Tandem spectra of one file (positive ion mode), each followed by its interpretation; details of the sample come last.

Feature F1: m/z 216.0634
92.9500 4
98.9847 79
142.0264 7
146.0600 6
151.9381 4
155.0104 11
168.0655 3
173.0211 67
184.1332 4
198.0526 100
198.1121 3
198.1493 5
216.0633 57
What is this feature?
Precursor loses H2O to 198.0526. Main product ions: 198.0526 C5H13NO5P+, 173.0211 C3H10O6P+, 98.9847 H4O4P+. [M+H]+ of C5H14NO6P; probably glycerol-3-phosphoethanolamine, NCCOP(=O)(O)OCC(O)CO or a near isomer. Confidence 0.89. RT = 8.5 min.
Structure candidates for C5H14NO6P [M+H]+, most likely first: glycerol-3-phosphoethanolamine, NCCOP(=O)(O)OCC(O)CO, p=45%; none of these, p=55%

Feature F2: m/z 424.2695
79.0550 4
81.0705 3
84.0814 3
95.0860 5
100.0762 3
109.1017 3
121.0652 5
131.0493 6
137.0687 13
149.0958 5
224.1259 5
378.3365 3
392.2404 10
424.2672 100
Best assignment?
Fragments with one fitting formula: 121.0652 C8H9O+, 100.0762 C5H10NO+, 95.0860 C7H11+, 84.0814 C5H10N+, 79.0550 C6H7+. RT = 8.6 min

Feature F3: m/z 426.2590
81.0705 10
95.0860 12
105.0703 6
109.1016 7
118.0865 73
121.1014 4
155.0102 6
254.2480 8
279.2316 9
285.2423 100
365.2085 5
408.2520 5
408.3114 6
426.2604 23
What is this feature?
Fragments with one fitting formula: 118.0865 C5H12NO2+, 109.1016 C8H13+, 105.0703 C8H9+, 95.0860 C7H11+, 81.0705 C6H9+. Ranked ion formulas (unconfirmed): C21H36N3O6+ (85% of fragment height). If right, neutral C21H35N3O6, [M+H]+. RT = 8.5 min

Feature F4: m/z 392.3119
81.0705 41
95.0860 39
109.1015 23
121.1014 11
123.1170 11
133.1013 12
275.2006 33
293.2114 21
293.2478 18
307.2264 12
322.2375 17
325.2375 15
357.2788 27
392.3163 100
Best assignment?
Fragments with one fitting formula: 133.1013 C10H13+, 121.1014 C9H13+, 109.1015 C8H13+, 95.0860 C7H11+, 81.0705 C6H9+. Ranked ion formulas (unconfirmed): C19H42N3O5+ (88% of fragment height). RT = 8.7 min

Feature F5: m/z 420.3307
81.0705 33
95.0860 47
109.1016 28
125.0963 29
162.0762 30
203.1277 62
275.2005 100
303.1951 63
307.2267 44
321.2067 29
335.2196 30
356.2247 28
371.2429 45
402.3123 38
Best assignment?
Fragments with one fitting formula: 125.0963 C8H13O+, 109.1016 C8H13+, 95.0860 C7H11+, 81.0705 C6H9+. RT = 8.6 min

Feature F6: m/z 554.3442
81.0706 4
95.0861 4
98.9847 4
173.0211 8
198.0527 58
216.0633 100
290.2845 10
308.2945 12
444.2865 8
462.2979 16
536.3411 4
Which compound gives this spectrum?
Ranked ion formulas (unconfirmed): C26H53NO9P+ (94% of fragment height). RT = 8.5 min

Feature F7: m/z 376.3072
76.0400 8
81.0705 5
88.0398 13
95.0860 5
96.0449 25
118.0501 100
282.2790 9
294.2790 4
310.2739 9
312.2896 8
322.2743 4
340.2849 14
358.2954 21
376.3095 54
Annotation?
Ranked ion formulas (unconfirmed): C20H42NO5+ (100% of fragment height). If right, neutral C20H41NO5, [M+H]+. Assuming C20H42NO5+: fragments: 358.2954 C20H40NO4+, 340.2849 C20H38NO3+, 118.0501 C4H8NO3+, 96.0449 C5H6NO+. RT = 8.7 min

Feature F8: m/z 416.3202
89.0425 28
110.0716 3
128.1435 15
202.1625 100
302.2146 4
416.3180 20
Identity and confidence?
Fragments with one fitting formula: 128.1435 C8H18N+. Ranked ion formulas (unconfirmed): C23H46NO3S+ (89% of fragment height). If right, neutral C23H45NO3S, [M+H]+. RT = 8.5 min

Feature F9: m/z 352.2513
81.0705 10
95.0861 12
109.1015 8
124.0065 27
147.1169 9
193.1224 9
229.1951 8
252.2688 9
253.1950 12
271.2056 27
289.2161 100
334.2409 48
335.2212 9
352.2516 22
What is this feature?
Precursor loses H2O to 334.2409. Composition C17H38NO4S+; not identified further. A better scan would help confirm this. Much of the strong signal is not assigned to this ion. RT = 8.7 min

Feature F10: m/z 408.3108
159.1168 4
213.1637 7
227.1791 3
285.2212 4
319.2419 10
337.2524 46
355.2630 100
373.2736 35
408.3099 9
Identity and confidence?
Precursor loses H2O + NH3 to 373.2736. [M+NH4]+ of C24H38O4; probably 7alpha-hydroxy-3-oxo-5beta-cholan-24-oate, CC(CCC(=O)O)C1CCC2C3C(O)CC4CC(=O)CCC4(C)C3CCC12C or a near isomer. Confidence 0.82. RT = 8.7 min.
Structure candidates for C24H38O4 [M+NH4]+, most likely first: 12alpha-hydroxy-3-oxo-5beta-cholan-24-oate, CC(CCC(=O)O)C1CCC2C3CCC4CC(=O)CCC4(C)C3CC(O)C12C, p=28%; 7alpha-hydroxy-3-oxo-5beta-cholan-24-oate, CC(CCC(=O)O)C1CCC2C3C(O)CC4CC(=O)CCC4(C)C3CCC12C, p=21%; CC(CCC(=O)O)C1CCC2C3CC(=O)C4CC(O)CCC4(C)C3CCC12C, p=3%; none of these, p=48%

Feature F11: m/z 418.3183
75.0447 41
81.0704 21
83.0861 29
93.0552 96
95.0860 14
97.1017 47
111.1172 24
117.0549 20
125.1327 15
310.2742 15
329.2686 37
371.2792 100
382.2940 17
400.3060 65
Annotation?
Fragments with one fitting formula: 111.1172 C8H15+, 97.1017 C7H13+, 93.0552 C3H9O3+, 83.0861 C6H11+, 75.0447 C3H7O2+. RT = 8.7 min

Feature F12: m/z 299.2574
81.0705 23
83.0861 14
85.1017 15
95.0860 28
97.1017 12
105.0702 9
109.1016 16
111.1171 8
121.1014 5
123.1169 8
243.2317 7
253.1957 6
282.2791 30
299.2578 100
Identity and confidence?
Composition C18H35O3+; not identified further. Confidence 1.00. RT = 8.6 min

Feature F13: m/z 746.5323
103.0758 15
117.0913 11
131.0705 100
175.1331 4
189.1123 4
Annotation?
Fragments with one fitting formula: 131.0705 C6H11O3+, 117.0913 C6H13O2+, 103.0758 C5H11O2+. Ranked ion formulas (unconfirmed): C40H77NO9P+ (96% of fragment height). If right, neutral C40H76NO9P, [M+H]+. RT = 8.6 min

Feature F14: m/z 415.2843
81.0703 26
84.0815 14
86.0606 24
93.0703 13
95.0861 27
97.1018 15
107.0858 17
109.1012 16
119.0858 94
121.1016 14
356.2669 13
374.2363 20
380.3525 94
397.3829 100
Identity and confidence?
Fragments with one fitting formula: 119.0858 C9H11+, 107.0858 C8H11+, 95.0861 C7H11+, 86.0606 C4H8NO+, 81.0703 C6H9+. RT = 8.7 min

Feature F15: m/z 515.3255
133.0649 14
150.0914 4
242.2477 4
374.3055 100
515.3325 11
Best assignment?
Ranked ion formulas (unconfirmed): C33H43N2O3+ (90% of fragment height). RT = 8.5 min

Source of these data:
Source: Mus musculus
MS platform: Q Exactive
Preparation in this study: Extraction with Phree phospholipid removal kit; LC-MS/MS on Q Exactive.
Study design: Non-targeted metabolomics of mouse fecal and plasma samples from a prebiotic (inulin) feeding study.
Extract: Phree phospholipid removal kit
Material: feces
Treatment: inulin prebiotic
Title: Plasma and Fecal Samples
MassIVE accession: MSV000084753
